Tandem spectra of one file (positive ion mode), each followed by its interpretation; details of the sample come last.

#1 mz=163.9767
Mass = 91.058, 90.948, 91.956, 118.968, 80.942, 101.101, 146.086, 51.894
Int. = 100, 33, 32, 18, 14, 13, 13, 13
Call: Likely inorganic or metal-containing ion. Observed at 2.3 min.

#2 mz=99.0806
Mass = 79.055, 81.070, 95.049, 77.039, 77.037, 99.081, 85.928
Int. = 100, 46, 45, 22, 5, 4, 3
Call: Likely formula C6H10O ([M+H]+, ion C6H11O+). Observed at 2.0 min.

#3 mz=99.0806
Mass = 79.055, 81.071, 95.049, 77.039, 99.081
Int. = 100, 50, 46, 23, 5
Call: Likely formula C6H10O ([M+H]+, ion C6H11O+). Observed at 2.3 min.

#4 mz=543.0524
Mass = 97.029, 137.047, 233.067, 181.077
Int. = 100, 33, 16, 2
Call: Tentative composition C15H21N4O14P2+. This ion alone may not settle the call. Observed at 2.1 min.
Assigned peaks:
97.029: C5H5O2+
233.067: C10H9N4O3+

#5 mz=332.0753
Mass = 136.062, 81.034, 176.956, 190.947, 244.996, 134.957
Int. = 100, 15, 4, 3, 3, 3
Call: [M+H]+ of C10H14N5O6P; best candidate, uncertain: Deoxyadenosine monophosphate, Nc1ncnc2c1ncn2C1CC(O)C(COP(=O)(O)O)O1. Observed at 2.7 min.
Assigned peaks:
81.034: C5H5O+
136.062: C5H6N5+
Candidates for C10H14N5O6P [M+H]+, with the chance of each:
Deoxyadenosine monophosphate, Nc1ncnc2c1ncn2C1CC(O)C(COP(=O)(O)O)O1 61%
not listed 39%

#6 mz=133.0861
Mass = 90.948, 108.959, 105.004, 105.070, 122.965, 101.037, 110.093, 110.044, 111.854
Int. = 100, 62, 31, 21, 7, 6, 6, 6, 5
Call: Likely formula C6H12O3 ([M+H]+, ion C6H13O3+). Much of the strong signal is not assigned to this ion. Observed at 1.9 min.

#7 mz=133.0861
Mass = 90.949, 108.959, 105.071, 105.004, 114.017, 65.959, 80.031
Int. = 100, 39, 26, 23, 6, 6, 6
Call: Likely formula C6H12O3 ([M+H]+, ion C6H13O3+). Much of the strong signal is not assigned to this ion. Observed at 2.0 min.

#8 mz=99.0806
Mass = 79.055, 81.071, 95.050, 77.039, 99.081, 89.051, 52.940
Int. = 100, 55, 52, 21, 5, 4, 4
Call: Likely formula C6H10O ([M+H]+, ion C6H11O+). Observed at 2.5 min.

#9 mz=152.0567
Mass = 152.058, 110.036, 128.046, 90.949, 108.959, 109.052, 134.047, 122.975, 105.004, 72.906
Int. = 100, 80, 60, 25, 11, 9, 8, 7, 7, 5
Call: Composition C5H6N5O+; not identified further. Observed at 2.6 min.

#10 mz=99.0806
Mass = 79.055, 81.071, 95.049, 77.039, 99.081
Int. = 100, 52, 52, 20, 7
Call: Likely formula C6H10O ([M+H]+, ion C6H11O+). Observed at 1.9 min.

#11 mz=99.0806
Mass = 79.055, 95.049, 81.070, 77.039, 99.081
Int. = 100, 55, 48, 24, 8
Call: Likely formula C6H10O ([M+H]+, ion C6H11O+). Observed at 2.7 min.

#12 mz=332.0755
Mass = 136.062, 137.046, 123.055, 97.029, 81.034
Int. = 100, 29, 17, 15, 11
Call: Likely Deoxyadenosine monophosphate, Nc1ncnc2c1ncn2C1CC(O)C(COP(=O)(O)O)O1 (C10H14N5O6P, [M+H]+). Observed at 2.3 min.
Assigned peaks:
81.034: C5H5O+
97.029: C5H5O2+
123.055: C6H7N2O+
136.062: C5H6N5+ protonated adenine
137.046: C5H5N4O+
Candidates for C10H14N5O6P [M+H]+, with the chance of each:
Deoxyadenosine monophosphate, Nc1ncnc2c1ncn2C1CC(O)C(COP(=O)(O)O)O1 71%
not listed 29%

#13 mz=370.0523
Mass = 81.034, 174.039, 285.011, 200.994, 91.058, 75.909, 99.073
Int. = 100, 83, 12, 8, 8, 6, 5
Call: [M+Na]+ of C10H14N5O7P; probably 2'-Deoxyguanosine 5'-monophosphate, Nc1nc(O)c2ncn(C3CC(O)C(COP(=O)(O)O)O3)c2n1 or a near isomer. Class: Organooxygen compounds. Observed at 2.6 min.
Assigned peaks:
81.034: C5H5O+
174.039: C5H5N5NaO+
Candidates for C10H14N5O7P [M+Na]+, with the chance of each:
2'-Deoxyguanosine 5'-monophosphate, Nc1nc(O)c2ncn(C3CC(O)C(COP(=O)(O)O)O3)c2n1 48%
8-hydroxy-dAMP, Nc1ncnc2c1nc(O)n2C1CC(O)C(COP(=O)(O)O)O1 9%
Zidovudine monophosphate, Cc1cn(C2CC(N=[N+]=[N-])C(COP(=O)(O)O)O2)c(=O)nc1O 3%
Nc1nc2ncn(C3CC(O)C(COP(=O)(O)O)O3)c2c(=O)[nH]1 3%
not listed 37%

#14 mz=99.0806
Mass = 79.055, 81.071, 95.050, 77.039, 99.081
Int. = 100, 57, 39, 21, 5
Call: Likely formula C6H10O ([M+H]+, ion C6H11O+). Observed at 1.6 min.

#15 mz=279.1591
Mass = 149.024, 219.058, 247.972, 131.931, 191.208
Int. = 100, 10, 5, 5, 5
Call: Likely formula C16H22O4 ([M+H]+, ion C16H23O4+). Class: Benzene and substituted derivatives. Observed at 2.6 min.
Assigned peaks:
149.024: C8H5O3+
Candidates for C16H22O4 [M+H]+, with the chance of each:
Dibutyl phthalate, CCCCOC(=O)c1ccccc1C(=O)OCCCC 30%
Diisobutyl phthalate, CC(C)COC(=O)c1ccccc1C(=O)OCC(C)C 7%
Octyl hydrogen phthalate, CCCCCCCCOC(=O)c1ccccc1C(=O)O 5%
MEHP, CCCCC(CC)COC(=O)c1ccccc1C(=O)O 5%
not listed 53%

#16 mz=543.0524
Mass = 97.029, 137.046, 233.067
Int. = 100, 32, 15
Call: Tentative composition C15H21N4O14P2+. This ion alone may not settle the call. Observed at 2.1 min.
Assigned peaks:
97.029: C5H5O2+
137.046: C5H5N4O+
233.067: C10H9N4O3+

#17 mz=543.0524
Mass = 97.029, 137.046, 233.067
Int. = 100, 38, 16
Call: Tentative composition C15H21N4O14P2+. This ion alone may not settle the call. Observed at 2.2 min.
Assigned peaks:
97.029: C5H5O2+
137.046: C5H5N4O+
233.067: C10H9N4O3+

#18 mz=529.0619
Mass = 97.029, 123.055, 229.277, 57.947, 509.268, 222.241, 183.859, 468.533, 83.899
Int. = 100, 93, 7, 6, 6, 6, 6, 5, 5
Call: Candidate ion formulas, none certain: C16H23N2O14P2+ 0.31. Fragments with one fitting formula: 123.055 C6H7N2O+. Observed at 2.4 min.

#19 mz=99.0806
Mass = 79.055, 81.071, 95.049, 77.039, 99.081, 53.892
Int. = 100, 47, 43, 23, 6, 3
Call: Likely formula C6H10O ([M+H]+, ion C6H11O+). Observed at 1.8 min.

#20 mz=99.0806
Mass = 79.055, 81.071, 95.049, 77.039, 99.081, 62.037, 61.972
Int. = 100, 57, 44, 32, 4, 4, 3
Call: Likely formula C6H10O ([M+H]+, ion C6H11O+). Observed at 1.9 min.

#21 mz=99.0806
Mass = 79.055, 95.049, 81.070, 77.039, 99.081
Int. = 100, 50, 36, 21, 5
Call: Likely formula C6H10O ([M+H]+, ion C6H11O+). Observed at 2.6 min.

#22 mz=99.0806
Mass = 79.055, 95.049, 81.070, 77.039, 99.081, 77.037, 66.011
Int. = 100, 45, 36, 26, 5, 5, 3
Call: Likely formula C6H10O ([M+H]+, ion C6H11O+). Observed at 2.0 min.

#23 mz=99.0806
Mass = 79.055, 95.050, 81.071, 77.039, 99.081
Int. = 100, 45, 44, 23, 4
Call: Likely formula C6H10O ([M+H]+, ion C6H11O+). Observed at 2.6 min.

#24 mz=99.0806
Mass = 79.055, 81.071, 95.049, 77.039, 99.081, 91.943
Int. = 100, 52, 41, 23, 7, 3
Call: Likely formula C6H10O ([M+H]+, ion C6H11O+). Observed at 2.1 min.

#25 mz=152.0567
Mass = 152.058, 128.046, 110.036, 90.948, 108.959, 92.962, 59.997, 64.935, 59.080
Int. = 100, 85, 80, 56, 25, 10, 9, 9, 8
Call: Composition C5H6N5O+; not identified further. A better scan would help confirm this. Observed at 2.7 min.

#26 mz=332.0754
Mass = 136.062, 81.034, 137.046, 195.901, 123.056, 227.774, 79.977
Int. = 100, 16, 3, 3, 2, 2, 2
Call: Likely Deoxyadenosine monophosphate, Nc1ncnc2c1ncn2C1CC(O)C(COP(=O)(O)O)O1 (C10H14N5O6P, [M+H]+). Observed at 2.6 min.
Assigned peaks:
81.034: C5H5O+
136.062: C5H6N5+ protonated adenine
Candidates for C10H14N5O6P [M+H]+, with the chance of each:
Deoxyadenosine monophosphate, Nc1ncnc2c1ncn2C1CC(O)C(COP(=O)(O)O)O1 88%
not listed 12%

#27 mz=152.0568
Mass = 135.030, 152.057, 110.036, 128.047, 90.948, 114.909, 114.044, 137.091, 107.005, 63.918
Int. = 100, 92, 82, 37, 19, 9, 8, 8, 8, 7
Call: Composition C5H6N5O+; not identified further. A better scan would help confirm this. Observed at 2.5 min.
Assigned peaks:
110.036: C4H4N3O+ (CH2N2 lost)
135.030: C5H3N4O+ (NH3 lost)
152.057: precursor

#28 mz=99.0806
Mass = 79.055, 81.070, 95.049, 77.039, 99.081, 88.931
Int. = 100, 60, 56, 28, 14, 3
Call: Likely formula C6H10O ([M+H]+, ion C6H11O+). Observed at 2.4 min.

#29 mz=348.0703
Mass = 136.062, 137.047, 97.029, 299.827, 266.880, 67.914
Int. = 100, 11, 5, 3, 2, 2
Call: [M+H]+ of C10H14N5O7P; best candidate, uncertain: adenosine 5'-monophosphate, Nc1ncnc2c1ncn2C1OC(COP(=O)(O)O)C(O)C1O. Class: Purine nucleotides. Observed at 2.2 min.
Assigned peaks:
97.029: C5H5O2+
136.062: C5H6N5+
Candidates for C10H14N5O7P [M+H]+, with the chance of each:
adenosine 5'-monophosphate, Nc1ncnc2c1ncn2C1OC(COP(=O)(O)O)C(O)C1O 54%
3'-AMP, Nc1ncnc2c1ncn2C1OC(CO)C(OP(=O)(O)O)C1O 3%
not listed 43%

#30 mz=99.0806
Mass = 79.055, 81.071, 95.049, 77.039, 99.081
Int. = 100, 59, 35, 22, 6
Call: Likely formula C6H10O ([M+H]+, ion C6H11O+). Observed at 2.2 min.

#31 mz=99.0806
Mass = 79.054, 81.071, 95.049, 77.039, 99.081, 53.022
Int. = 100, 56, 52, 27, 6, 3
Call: Likely formula C6H10O ([M+H]+, ion C6H11O+). Observed at 2.4 min.

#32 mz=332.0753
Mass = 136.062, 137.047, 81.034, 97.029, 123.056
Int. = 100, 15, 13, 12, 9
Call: Likely Deoxyadenosine monophosphate, Nc1ncnc2c1ncn2C1CC(O)C(COP(=O)(O)O)O1 (C10H14N5O6P, [M+H]+). Observed at 2.4 min.
Assigned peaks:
81.034: C5H5O+
97.029: C5H5O2+
136.062: C5H6N5+ protonated adenine
Candidates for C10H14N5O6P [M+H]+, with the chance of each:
Deoxyadenosine monophosphate, Nc1ncnc2c1ncn2C1CC(O)C(COP(=O)(O)O)O1 86%
not listed 14%

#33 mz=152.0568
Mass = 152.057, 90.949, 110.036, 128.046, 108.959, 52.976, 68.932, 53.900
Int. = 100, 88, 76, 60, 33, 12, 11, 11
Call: Composition C5H6N5O+; not identified further. A better scan would help confirm this. Much of the strong signal is not assigned to this ion. Observed at 2.7 min.

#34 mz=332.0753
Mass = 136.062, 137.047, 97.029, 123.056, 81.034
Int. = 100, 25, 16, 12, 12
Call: Likely Deoxyadenosine monophosphate, Nc1ncnc2c1ncn2C1CC(O)C(COP(=O)(O)O)O1 (C10H14N5O6P, [M+H]+). Observed at 2.4 min.
Assigned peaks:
81.034: C5H5O+
97.029: C5H5O2+
136.062: C5H6N5+ protonated adenine
Candidates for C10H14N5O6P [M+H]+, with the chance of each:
Deoxyadenosine monophosphate, Nc1ncnc2c1ncn2C1CC(O)C(COP(=O)(O)O)O1 71%
not listed 29%

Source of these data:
Mass spectrometer: Thermo Fusion
This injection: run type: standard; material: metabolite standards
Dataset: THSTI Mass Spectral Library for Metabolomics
